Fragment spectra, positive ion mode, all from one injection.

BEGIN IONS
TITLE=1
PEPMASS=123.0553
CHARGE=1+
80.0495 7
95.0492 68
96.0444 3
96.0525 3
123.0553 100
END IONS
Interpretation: Ion formula C6H7N2O+; adduct and structure open. RT 111 s.

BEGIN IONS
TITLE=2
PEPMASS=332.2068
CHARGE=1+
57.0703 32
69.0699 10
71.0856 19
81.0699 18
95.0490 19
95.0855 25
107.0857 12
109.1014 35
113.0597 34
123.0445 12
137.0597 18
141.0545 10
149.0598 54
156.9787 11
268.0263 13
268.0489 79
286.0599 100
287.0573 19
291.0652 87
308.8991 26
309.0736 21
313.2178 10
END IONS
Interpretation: Best ion formula, uncertain: C16H30NO6+. A better scan would help confirm this. RT 112 s.

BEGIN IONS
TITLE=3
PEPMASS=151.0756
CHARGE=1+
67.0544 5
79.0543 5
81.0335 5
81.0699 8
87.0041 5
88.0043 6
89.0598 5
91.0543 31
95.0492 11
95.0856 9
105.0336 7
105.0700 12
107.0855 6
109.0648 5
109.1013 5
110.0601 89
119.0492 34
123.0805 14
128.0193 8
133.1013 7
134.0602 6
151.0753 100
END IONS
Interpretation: Precursor loses CO to 123.0805, CH4O to 119.0492, CH2O2 to 105.0700, C2H4O2 to 91.0543. Ion formula C9H11O2+; adduct and structure open. (p = 0.91). RT 114 s.
Chance of each structure: 2-Methoxy-4-vinylphenol, C=Cc1ccc(O)c(OC)c1 as [M+H]+: 8%; 4-(1-hydroxyethyl)-2-methoxyphenol, COc1cc(C(C)O)ccc1O as [M+H-H2O]+: 5%; none of these: 87%

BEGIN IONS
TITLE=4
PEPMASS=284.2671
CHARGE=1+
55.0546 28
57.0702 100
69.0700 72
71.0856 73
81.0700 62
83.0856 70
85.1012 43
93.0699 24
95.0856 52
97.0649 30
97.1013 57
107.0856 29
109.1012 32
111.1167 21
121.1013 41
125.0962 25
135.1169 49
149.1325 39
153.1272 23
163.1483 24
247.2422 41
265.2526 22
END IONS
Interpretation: By mass alone: 83.0856 C6H11+, 81.0700 C6H9+, 71.0856 C5H11+, 69.0700 C5H9+, 57.0702 C4H9+, 55.0546 C4H7+. RT 115 s.

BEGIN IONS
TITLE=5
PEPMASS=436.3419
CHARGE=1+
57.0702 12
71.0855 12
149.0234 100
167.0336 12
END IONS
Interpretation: Fragments: 149.0234 C8H5O3+, 57.0702 C4H9+. Ion C26H46NO4+, likely [M+NH4]+ of C26H42O4; structure open. Likely class: Benzene and substituted derivatives. (p = 0.93). RT 116 s.
Chance of each structure for C26H42O4 [M+NH4]+: Dinonyl phthalate, CCCCCCCCCOC(=O)c1ccccc1C(=O)OCCCCCCCCC: 11%; Octyl decyl phthalate, CCCCCCCCCCOC(=O)c1ccccc1C(=O)OCCCCCCCC: 5%; 1-O-heptyl 2-O-undecyl benzene-1,2-dicarboxylate, CCCCCCCCCCCOC(=O)c1ccccc1C(=O)OCCCCCCC: 4%; bis(2-ethylheptyl) benzene-1,2-dicarboxylate, CCCCCC(CC)COC(=O)c1ccccc1C(=O)OCC(CC)CCCCC: 3%; none of these: 77%

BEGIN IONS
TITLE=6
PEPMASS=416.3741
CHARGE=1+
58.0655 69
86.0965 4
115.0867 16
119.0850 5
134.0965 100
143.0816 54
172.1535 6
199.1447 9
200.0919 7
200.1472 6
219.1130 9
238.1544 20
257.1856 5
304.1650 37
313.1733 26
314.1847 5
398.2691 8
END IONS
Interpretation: Ion formula C24H50NO4+; adduct and structure open. A better scan would help confirm this. (p = 0.90). RT 118 s.
Chance of each structure for C24H46O4 [M+NH4]+: Dilauroyl peroxide, CCCCCCCCCCCC(=O)OOC(=O)CCCCCCCCCCC: 15%; none of these: 85%

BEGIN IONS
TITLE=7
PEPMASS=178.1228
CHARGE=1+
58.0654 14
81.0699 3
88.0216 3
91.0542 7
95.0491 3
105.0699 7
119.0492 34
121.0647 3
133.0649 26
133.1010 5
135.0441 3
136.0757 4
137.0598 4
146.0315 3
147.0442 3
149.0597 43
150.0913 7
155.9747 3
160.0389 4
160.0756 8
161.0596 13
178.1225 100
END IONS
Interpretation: Precursor loses C2H4 to 150.0913, CH3NO to 133.1010, C2H7N to 133.0649, C3H9N to 119.0492. Ion formula C11H16NO+; adduct and structure open. (p = 0.96). RT 120 s.
Chance of each structure for C11H16NO [M]+: (2-formylphenyl)methyl-trimethylazanium, C[N+](C)(C)Cc1ccccc1C=O: 25%; trimethyl(phenacyl)azanium, C[N+](C)(C)CC(=O)c1ccccc1: 4%; (3-formylphenyl)methyl-trimethylazanium, C[N+](C)(C)Cc1cccc(C=O)c1: 3%; none of these: 68%

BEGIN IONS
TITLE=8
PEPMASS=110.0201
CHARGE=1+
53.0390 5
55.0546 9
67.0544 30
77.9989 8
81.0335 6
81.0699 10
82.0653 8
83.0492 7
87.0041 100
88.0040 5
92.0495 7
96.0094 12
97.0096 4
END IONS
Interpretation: No annotation. RT 121 s.

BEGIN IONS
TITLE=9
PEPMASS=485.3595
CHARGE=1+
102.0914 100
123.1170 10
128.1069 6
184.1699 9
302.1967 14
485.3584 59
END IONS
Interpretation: [M+H]+ of C26H48N2O6, probably CC1(C)CC(OC(=O)CCC(=O)OC2CC(C)(C)N(CCO)C(C)(C)C2)CC(C)(C)N1CCO. Likely class: Piperidines. (p = 0.72). RT 122 s.
Chance of each structure for C26H48N2O6 [M+H]+: CC1(C)CC(OC(=O)CCC(=O)OC2CC(C)(C)N(CCO)C(C)(C)C2)CC(C)(C)N1CCO: 72%; CCON1C(C)(C)CC(OC(=O)CCC(=O)OC2CC(C)(C)N(OCC)C(C)(C)C2)CC1(C)C: 4%; none of these: 24%

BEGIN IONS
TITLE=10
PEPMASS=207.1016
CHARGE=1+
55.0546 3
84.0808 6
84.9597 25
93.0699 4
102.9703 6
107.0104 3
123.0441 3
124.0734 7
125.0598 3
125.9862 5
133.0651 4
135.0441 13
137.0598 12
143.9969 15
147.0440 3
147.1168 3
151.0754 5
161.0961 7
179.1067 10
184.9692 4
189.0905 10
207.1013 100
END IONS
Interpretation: Precursor loses H2O to 189.0905, CO to 179.1067, CH2O2 to 161.0961. By mass alone: 147.1168 C11H15+, 125.0598 C7H9O2+, 123.0441 C7H7O2+, 93.0699 C7H9+, 84.0808 C5H10N+, 55.0546 C4H7+. RT 123 s.

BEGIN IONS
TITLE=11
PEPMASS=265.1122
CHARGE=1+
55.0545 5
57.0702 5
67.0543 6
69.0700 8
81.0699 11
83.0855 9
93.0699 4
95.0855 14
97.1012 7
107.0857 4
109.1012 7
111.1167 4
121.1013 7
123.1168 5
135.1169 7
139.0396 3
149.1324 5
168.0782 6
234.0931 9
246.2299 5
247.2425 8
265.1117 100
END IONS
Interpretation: [M]+ of C12H17N4OS; a weak lead is Thiamine, Cc1ncc(C[n+]2csc(CCO)c2C)c(N)n1 or something close to it. The call may need more than this one scan. (p = 0.58). RT 124 s.
Chance of each structure for C12H17N4OS [M]+: Thiamine, Cc1ncc(C[n+]2csc(CCO)c2C)c(N)n1: 41%; Cc1nc(C[n+]2csc(CCO)c2C)ncc1N: 5%; none of these: 54%

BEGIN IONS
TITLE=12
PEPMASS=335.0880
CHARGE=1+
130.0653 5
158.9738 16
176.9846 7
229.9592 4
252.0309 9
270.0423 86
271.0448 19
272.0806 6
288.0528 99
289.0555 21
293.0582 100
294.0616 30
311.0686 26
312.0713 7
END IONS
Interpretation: Likely calcium adduct ion: CaC11H21NO8+. (p = 0.54). RT 124 s.

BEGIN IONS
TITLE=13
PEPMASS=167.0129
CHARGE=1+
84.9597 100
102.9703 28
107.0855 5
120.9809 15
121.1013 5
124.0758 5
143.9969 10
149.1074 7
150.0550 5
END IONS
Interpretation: Reads as inorganic or metal-containing ion. (p = 0.80). RT 125 s.

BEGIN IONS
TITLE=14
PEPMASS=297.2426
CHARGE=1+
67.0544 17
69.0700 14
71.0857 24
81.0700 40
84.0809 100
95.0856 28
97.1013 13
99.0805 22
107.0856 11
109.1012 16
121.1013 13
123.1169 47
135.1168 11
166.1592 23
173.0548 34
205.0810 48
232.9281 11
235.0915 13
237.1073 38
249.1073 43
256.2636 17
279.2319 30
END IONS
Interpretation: Precursor loses H2O to 279.2319. By mass alone: 123.1169 C9H15+, 109.1012 C8H13+, 99.0805 C6H11O+, 95.0856 C7H11+, 84.0809 C5H10N+, 81.0700 C6H9+, 71.0857 C5H11+, 67.0544 C5H7+. RT 127 s.

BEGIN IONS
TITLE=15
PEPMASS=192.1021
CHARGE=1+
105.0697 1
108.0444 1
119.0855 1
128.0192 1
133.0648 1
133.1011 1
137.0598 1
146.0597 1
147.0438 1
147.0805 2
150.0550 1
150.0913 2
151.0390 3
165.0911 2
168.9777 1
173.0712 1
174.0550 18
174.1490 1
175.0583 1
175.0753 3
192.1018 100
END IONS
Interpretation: Precursor loses NH3 to 175.0753, CH3NO to 147.0805. Ion formula C11H14NO2+; adduct and structure open. A better scan would help confirm this. RT 128 s.

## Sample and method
Acquired on: Q Exactive
Study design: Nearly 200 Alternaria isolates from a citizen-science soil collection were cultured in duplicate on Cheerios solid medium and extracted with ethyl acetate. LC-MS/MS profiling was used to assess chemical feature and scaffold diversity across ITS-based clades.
This injection: time: 3 weeks; run type: medium control; method: C18 reverse phase, positive ESI, Q Exactive; extract: ethyl acetate; material: fungal culture extract
Project: Chemical and Genetic Fungal Diversity
